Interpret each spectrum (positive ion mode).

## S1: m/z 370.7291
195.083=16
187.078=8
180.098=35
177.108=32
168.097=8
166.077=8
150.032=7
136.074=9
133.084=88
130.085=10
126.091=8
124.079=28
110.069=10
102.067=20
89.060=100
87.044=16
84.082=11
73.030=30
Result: Fragments with one fitting formula: 89.060 C4H9O2+, 87.044 C4H7O2+, 84.082 C5H10N+. Possible markers: 89.060 (polyethylene glycol unit). Retention 3.7 min.

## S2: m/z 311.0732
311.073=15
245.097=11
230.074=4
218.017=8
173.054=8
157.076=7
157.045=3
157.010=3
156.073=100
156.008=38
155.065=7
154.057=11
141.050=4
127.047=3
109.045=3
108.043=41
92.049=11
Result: Fragments with one fitting formula: 173.054 C6H9N2O4+. Formula candidates: C10H11N6O6+ 0.18. Retention 3.9 min.

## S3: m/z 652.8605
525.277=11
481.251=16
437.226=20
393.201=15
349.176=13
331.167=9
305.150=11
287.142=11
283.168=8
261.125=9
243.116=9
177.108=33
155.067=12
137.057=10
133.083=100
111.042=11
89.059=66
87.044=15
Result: Fragments with one fitting formula: 89.059 C4H9O2+, 87.044 C4H7O2+. Possible markers: 89.059 (polyethylene glycol unit). Retention 4.0 min.

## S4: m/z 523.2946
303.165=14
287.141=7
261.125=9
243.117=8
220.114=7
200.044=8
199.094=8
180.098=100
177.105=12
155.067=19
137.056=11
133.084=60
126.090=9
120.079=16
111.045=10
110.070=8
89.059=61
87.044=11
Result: Fragments with one fitting formula: 89.059 C4H9O2+, 87.044 C4H7O2+. Possible markers: 89.059 (polyethylene glycol unit). Retention 3.8 min.

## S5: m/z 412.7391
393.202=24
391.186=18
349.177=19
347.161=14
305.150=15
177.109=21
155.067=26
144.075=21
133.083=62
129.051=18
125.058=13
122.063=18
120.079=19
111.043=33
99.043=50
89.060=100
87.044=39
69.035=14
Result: Fragments with one fitting formula: 89.060 C4H9O2+, 87.044 C4H7O2+. Possible markers: 89.060 (polyethylene glycol unit). Retention 3.7 min.

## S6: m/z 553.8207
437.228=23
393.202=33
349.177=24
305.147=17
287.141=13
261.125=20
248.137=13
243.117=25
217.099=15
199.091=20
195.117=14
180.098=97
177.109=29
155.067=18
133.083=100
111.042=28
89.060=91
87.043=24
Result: Fragments with one fitting formula: 89.060 C4H9O2+, 87.043 C4H7O2+. Possible markers: 89.060 (polyethylene glycol unit). Retention 3.8 min.

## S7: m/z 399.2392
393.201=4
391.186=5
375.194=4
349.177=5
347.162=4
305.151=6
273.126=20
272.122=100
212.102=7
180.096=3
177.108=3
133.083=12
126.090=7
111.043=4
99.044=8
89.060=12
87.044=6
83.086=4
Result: Fragments with one fitting formula: 89.060 C4H9O2+, 87.044 C4H7O2+. Retention 3.6 min.

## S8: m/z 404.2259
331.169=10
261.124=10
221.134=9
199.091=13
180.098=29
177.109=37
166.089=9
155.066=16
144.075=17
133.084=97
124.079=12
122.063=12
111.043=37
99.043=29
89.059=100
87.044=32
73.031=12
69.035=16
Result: Fragments with one fitting formula: 89.059 C4H9O2+, 87.044 C4H7O2+. Possible markers: 89.059 (polyethylene glycol unit). Retention 3.7 min.

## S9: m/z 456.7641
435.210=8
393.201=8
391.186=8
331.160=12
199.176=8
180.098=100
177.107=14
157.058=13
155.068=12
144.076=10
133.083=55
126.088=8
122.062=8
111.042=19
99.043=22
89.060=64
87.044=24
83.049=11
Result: Fragments with one fitting formula: 89.060 C4H9O2+, 87.044 C4H7O2+. Possible markers: 89.060 (polyethylene glycol unit). Retention 3.8 min.

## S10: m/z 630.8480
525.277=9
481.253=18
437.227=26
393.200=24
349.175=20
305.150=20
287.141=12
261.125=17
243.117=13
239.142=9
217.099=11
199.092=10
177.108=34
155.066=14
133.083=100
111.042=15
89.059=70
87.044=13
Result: Fragments with one fitting formula: 89.059 C4H9O2+, 87.044 C4H7O2+. Possible markers: 89.059 (polyethylene glycol unit). Retention 3.9 min.

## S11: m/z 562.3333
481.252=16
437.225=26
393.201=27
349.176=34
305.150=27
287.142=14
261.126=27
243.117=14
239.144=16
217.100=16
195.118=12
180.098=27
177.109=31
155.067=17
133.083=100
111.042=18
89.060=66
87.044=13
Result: Fragments with one fitting formula: 89.060 C4H9O2+, 87.044 C4H7O2+. Possible markers: 89.060 (polyethylene glycol unit). Retention 3.8 min.

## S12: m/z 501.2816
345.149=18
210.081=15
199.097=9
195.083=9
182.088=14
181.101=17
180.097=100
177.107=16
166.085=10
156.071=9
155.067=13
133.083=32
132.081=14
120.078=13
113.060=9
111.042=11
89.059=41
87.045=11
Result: Fragments with one fitting formula: 132.081 C9H10N+, 89.059 C4H9O2+, 87.045 C4H7O2+. Possible markers: 89.059 (polyethylene glycol unit). Retention 3.7 min.

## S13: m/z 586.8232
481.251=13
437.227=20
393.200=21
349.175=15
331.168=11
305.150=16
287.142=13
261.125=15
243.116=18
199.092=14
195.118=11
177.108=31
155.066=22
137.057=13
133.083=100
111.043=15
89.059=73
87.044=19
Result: Fragments with one fitting formula: 89.059 C4H9O2+, 87.044 C4H7O2+. Possible markers: 89.059 (polyethylene glycol unit). Retention 3.8 min.

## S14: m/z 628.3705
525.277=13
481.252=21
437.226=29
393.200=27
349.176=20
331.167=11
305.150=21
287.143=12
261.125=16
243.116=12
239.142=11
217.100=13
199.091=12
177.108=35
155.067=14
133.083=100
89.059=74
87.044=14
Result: Fragments with one fitting formula: 89.059 C4H9O2+, 87.044 C4H7O2+. Possible markers: 89.059 (polyethylene glycol unit). Retention 3.9 min.

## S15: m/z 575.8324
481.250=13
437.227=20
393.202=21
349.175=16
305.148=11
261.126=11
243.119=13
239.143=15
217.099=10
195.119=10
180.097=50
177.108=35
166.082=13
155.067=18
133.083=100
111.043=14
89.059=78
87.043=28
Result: Fragments with one fitting formula: 89.059 C4H9O2+, 87.043 C4H7O2+. Possible markers: 89.059 (polyethylene glycol unit). Retention 3.9 min.

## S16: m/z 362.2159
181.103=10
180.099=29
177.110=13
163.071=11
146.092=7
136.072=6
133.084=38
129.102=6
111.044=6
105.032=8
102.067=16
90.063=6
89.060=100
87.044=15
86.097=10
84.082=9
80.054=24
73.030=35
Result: Fragments with one fitting formula: 89.060 C4H9O2+, 87.044 C4H7O2+, 86.097 C5H12N+, 84.082 C5H10N+, 73.030 C3H5O2+. Possible markers: 89.060 (polyethylene glycol unit). Retention 3.6 min.

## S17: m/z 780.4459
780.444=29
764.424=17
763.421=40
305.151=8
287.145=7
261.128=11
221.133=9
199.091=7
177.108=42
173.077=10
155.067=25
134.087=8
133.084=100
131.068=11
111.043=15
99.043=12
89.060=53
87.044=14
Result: Losses from the precursor: NH3 to 763.421. Fragments with one fitting formula: 89.060 C4H9O2+, 87.044 C4H7O2+. Possible markers: 89.060 (polyethylene glycol unit). Retention 3.6 min.

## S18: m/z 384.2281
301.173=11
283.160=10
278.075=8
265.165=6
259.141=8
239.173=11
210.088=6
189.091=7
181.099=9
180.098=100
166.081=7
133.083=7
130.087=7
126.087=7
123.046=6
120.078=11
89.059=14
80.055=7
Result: Fragments with one fitting formula: 89.059 C4H9O2+. Retention 3.7 min.

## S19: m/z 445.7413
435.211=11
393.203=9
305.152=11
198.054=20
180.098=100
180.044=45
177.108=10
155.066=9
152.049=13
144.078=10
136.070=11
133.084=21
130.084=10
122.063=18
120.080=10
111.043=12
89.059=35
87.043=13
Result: Fragments with one fitting formula: 89.059 C4H9O2+, 87.043 C4H7O2+. Possible markers: 89.059 (polyethylene glycol unit). Retention 3.8 min.

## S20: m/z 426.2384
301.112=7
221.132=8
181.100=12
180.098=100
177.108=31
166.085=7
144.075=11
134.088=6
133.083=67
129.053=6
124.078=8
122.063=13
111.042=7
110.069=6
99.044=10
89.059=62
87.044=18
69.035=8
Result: Fragments with one fitting formula: 89.059 C4H9O2+, 87.044 C4H7O2+. Possible markers: 89.059 (polyethylene glycol unit). Retention 3.8 min.

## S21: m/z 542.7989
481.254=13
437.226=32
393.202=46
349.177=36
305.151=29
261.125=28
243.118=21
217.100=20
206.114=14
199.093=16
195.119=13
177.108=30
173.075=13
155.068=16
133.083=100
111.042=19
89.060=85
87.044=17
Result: Fragments with one fitting formula: 89.060 C4H9O2+, 87.044 C4H7O2+. Possible markers: 89.060 (polyethylene glycol unit). Retention 3.7 min.

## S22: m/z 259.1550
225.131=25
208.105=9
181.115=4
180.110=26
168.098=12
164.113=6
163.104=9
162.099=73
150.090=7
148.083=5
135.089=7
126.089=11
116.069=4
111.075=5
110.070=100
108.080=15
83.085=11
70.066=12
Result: Fragments with one fitting formula: 83.085 C6H11+, 70.066 C4H8N+. Retention 3.7 min.

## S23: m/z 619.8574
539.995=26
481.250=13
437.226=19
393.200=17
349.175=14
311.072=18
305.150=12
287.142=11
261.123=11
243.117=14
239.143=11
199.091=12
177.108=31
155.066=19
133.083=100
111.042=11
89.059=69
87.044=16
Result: Fragments with one fitting formula: 89.059 C4H9O2+, 87.044 C4H7O2+. Possible markers: 89.059 (polyethylene glycol unit). Retention 3.9 min.

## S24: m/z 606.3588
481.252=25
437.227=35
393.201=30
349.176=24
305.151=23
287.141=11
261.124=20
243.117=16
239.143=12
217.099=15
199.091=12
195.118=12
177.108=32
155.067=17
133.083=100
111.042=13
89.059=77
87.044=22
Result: Fragments with one fitting formula: 89.059 C4H9O2+, 87.044 C4H7O2+. Possible markers: 89.059 (polyethylene glycol unit). Retention 3.9 min.

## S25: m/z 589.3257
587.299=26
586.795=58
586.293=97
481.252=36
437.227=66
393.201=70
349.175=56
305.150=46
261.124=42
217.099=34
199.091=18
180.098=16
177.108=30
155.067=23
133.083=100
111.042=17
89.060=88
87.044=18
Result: Fragments with one fitting formula: 89.060 C4H9O2+, 87.044 C4H7O2+. Possible markers: 89.060 (polyethylene glycol unit). Retention 3.8 min.

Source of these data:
Source: Homo sapiens
Acquired on: maXis
Preparation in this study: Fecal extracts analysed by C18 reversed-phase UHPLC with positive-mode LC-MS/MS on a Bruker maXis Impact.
Run details: material: feces; method: C18 RP-UHPLC, positive mode, Bruker maXis Impact; treatment: ketone supplementation with ketogenic diet; time: post supplementation
Project: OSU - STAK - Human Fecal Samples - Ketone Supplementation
Tags: fecal, ketone, human
